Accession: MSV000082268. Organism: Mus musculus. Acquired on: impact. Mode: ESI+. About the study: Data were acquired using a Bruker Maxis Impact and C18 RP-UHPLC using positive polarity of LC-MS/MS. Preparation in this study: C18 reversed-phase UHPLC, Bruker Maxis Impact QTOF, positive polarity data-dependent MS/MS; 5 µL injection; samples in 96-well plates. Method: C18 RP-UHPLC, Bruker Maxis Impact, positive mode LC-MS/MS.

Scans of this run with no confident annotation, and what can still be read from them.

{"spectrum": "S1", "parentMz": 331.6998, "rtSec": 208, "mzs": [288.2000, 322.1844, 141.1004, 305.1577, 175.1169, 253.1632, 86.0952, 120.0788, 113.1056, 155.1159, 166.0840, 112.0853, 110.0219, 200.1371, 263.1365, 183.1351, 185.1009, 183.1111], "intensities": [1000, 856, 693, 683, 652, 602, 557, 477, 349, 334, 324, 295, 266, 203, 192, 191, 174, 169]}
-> Small ions: 113.1056 C6H13N2+, 86.0952 C5H12N+. Often a marker: 86.0952 (leucine or isoleucine immonium); isomers are possible. No confident formula. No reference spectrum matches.

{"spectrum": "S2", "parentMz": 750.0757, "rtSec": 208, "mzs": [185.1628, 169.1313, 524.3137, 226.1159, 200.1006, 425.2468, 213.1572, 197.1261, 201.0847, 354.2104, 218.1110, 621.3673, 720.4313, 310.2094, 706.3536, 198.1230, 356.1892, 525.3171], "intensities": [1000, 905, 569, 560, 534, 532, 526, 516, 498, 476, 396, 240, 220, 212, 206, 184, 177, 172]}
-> No confident formula. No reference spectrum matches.

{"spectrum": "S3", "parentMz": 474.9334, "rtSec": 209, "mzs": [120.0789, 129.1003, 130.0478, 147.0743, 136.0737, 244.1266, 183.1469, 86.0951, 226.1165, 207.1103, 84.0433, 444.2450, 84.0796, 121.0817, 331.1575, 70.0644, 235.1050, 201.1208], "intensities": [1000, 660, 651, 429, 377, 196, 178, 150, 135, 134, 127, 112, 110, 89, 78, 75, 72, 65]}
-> Small ions: 147.0743 C5H11N2O3+, 86.0951 C5H12N+, 84.0796 C5H10N+, 70.0644 C4H8N+. No confident formula. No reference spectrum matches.

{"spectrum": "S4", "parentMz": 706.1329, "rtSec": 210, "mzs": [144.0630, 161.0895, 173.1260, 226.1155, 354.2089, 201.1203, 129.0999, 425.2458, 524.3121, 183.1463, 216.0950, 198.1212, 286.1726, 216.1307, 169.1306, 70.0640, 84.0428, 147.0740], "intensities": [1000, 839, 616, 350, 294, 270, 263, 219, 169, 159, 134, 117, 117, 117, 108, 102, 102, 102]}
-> Small ions: 70.0640 C4H8N+. No confident formula. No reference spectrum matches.

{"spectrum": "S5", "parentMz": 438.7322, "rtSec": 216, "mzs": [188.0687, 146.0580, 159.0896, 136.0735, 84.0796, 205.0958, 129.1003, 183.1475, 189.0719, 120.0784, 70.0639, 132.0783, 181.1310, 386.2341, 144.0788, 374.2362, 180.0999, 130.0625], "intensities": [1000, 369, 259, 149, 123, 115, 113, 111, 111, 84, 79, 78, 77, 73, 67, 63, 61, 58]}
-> Small ions: 84.0796 C5H10N+, 70.0639 C4H8N+. No confident formula. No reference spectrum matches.

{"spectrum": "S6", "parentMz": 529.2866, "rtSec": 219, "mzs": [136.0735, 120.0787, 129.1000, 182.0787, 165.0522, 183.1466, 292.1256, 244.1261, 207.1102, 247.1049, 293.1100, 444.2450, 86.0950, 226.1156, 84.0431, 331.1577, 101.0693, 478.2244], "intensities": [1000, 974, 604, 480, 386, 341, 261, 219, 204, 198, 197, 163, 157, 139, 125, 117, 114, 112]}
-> Small ions: 101.0693 C4H9N2O+, 86.0950 C5H12N+. Often a marker: 86.0950 (leucine or isoleucine immonium); isomers are possible. No confident formula. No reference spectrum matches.

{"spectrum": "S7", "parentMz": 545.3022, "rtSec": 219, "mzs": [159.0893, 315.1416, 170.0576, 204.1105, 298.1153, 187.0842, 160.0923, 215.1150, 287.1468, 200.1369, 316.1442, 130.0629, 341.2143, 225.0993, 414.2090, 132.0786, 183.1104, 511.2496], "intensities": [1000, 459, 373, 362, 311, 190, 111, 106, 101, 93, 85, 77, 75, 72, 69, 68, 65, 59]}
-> Tentative formulas, best first: C24H46N2NaO10+ 0.09. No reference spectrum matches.

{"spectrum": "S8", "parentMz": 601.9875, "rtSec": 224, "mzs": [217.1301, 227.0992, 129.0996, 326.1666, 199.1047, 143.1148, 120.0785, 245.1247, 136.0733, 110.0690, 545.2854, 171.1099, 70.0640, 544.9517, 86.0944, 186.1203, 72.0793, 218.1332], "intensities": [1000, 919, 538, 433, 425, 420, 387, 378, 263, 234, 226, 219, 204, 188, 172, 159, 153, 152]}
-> Small ions: 72.0793 C4H10N+, 70.0640 C4H8N+. Often a marker: 70.0640 (proline immonium); isomers are possible. No confident formula. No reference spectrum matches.

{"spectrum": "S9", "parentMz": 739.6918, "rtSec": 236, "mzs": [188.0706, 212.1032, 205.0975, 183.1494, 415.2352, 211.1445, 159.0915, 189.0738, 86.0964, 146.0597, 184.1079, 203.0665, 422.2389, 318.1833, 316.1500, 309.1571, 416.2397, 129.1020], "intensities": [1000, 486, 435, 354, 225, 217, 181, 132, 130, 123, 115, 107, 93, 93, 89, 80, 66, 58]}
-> Small ions: 86.0964 C5H12N+. No confident formula. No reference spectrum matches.

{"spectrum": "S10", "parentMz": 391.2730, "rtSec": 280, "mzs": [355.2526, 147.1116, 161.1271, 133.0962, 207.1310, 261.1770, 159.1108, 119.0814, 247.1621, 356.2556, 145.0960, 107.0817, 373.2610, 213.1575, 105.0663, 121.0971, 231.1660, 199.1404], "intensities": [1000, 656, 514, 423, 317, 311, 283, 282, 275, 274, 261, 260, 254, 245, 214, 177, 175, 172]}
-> Mass differences fit H2O to 373.2610. Small ions: 147.1116 C6H15N2O2+, 145.0960 C6H13N2O2+, 133.0962 C5H13N2O2+. Tentative formulas, best first: C18H39N4O3S+ 0.08. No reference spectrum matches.

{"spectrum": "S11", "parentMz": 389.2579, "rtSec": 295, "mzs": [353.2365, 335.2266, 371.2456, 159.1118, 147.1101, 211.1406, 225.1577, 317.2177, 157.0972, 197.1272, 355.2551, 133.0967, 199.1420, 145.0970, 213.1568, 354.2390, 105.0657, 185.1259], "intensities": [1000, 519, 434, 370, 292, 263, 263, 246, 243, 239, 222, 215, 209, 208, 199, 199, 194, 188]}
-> Mass differences fit H2O to 371.2456, 2 H2O to 353.2365, 3 H2O to 335.2266. No confident formula. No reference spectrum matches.

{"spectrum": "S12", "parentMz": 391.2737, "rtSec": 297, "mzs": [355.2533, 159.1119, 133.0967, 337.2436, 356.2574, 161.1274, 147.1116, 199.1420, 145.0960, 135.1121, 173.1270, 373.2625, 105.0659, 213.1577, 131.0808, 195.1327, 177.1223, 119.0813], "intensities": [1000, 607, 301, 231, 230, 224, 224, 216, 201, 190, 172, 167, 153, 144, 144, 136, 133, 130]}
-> Mass differences fit H2O to 373.2625. Small ions: 147.1116 C6H15N2O2+, 145.0960 C6H13N2O2+. No confident formula. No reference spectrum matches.

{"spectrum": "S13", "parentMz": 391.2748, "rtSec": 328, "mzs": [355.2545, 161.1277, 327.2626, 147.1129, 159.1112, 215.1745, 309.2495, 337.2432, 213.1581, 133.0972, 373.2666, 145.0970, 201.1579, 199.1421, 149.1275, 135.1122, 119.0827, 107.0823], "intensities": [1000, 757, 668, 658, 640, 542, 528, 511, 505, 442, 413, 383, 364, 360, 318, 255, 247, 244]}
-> Mass differences fit 3 H2O to 337.2432. No confident formula. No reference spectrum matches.

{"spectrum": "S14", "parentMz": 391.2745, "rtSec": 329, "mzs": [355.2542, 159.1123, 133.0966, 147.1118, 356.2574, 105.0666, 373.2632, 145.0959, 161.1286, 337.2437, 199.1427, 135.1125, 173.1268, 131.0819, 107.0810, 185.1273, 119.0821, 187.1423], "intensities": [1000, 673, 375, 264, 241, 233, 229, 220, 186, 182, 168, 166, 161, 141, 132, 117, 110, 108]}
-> Mass differences fit H2O to 373.2632. Small ions: 145.0959 C6H13N2O2+. No confident formula. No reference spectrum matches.

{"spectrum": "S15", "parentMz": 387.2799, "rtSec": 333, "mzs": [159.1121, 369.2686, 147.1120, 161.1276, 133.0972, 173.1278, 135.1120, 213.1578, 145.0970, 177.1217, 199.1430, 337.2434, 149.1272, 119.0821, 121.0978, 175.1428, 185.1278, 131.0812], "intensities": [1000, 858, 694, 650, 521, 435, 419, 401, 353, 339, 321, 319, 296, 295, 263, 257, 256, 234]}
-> Mass differences fit H2O to 369.2686. Small ions: 149.1272 C6H17N2O2+. No confident formula. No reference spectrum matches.

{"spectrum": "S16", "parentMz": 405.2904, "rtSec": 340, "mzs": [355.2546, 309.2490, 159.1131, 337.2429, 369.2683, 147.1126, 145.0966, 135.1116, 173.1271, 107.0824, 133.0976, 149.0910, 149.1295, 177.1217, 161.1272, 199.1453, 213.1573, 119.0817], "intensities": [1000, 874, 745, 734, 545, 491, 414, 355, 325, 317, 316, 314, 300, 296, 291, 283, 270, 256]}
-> Mass differences fit 2 H2O to 369.2683. Small ions: 135.1116 C5H15N2O2+. No confident formula. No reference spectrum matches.

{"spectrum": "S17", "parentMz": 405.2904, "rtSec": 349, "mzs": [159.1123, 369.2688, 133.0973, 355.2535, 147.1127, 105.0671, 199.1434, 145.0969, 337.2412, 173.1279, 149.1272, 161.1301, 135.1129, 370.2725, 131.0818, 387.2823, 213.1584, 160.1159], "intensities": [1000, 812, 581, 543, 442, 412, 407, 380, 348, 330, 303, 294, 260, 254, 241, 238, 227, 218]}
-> Mass differences fit 2 H2O to 369.2688. Small ions: 149.1272 C6H17N2O2+. No confident formula. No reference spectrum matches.

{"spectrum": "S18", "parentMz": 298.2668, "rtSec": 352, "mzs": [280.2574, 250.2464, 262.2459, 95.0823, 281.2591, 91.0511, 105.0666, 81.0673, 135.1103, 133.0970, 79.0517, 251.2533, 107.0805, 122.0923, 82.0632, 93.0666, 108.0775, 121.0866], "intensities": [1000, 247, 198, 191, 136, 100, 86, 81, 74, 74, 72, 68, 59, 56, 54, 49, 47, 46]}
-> Mass differences fit 2 H2O to 262.2459. No confident formula. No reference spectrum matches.

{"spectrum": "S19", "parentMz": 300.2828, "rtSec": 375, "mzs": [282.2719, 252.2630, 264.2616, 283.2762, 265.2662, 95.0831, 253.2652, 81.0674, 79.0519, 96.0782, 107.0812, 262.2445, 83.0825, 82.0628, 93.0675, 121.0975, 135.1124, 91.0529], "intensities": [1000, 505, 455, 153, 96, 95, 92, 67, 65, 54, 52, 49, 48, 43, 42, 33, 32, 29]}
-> Mass differences fit H2O to 282.2719, 2 H2O to 264.2616. No confident formula. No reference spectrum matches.

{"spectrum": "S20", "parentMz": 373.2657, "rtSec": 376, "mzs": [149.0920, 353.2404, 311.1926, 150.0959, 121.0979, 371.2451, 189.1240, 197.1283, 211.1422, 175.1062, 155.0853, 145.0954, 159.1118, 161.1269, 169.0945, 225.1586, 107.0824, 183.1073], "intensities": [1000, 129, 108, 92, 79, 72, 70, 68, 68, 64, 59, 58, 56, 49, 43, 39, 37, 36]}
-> Small ions: 155.0853 C12H11+, 145.0954 C6H13N2O2+. No confident formula. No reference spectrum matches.

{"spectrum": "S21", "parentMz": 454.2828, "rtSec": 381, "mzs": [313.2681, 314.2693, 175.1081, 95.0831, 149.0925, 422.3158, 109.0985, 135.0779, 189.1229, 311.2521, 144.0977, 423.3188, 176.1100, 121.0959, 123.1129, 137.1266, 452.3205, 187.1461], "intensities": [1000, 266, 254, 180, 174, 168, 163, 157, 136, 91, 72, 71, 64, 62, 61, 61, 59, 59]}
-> Small ions: 121.0959 C4H13N2O2+. No confident formula. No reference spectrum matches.

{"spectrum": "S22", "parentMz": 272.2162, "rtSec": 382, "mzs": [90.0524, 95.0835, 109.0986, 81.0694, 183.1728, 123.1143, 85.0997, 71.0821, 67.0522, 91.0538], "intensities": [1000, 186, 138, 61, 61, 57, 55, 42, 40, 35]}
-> Small ions: 81.0694 C6H9+. No confident formula. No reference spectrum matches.

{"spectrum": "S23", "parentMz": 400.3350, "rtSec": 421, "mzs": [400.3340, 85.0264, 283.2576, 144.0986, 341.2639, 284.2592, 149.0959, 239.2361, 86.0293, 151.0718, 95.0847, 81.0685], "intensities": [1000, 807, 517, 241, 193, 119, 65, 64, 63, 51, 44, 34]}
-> Small ions: 149.0959 C10H13O+, 95.0847 C7H11+. No confident formula. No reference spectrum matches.

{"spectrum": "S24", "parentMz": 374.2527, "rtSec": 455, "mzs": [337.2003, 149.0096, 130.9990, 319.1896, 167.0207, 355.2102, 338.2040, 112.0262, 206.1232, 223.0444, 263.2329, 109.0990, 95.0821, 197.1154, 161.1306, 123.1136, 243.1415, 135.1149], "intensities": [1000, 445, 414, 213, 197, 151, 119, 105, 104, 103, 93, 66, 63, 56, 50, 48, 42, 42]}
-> Ion formula probably C19H36NO6+. This spectrum alone may not be enough to confirm it. Some main peaks are unassigned, so the spectrum may be mixed.

{"spectrum": "S25", "parentMz": 565.5663, "rtSec": 574, "mzs": [310.3094, 282.2773, 299.3029, 311.3124, 283.2810, 327.3385, 281.2961, 309.3246, 565.5596, 300.3051, 328.3395], "intensities": [1000, 910, 302, 272, 191, 191, 165, 122, 72, 66, 49], "annotation": ["C20H40NO+", "C18H36NO+", "C18H39N2O+", "", "", "", "", "C20H41N2+", "C36H73N2O2+ precursor", "", ""]}
-> [M+H]+ of C36H72N2O2; probably N-[2-(hexadecanoylamino)ethyl]octadecanamide, CCCCCCCCCCCCCCCCCC(=O)NCCNC(=O)CCCCCCCCCCCCCCC or a near isomer. Class: Fatty Acyls.
Candidates for C36H72N2O2 [M+H]+, with the chance of each: N-[2-(hexadecanoylamino)ethyl]octadecanamide, CCCCCCCCCCCCCCCCCC(=O)NCCNC(=O)CCCCCCCCCCCCCCC: 73%; something else: 27%
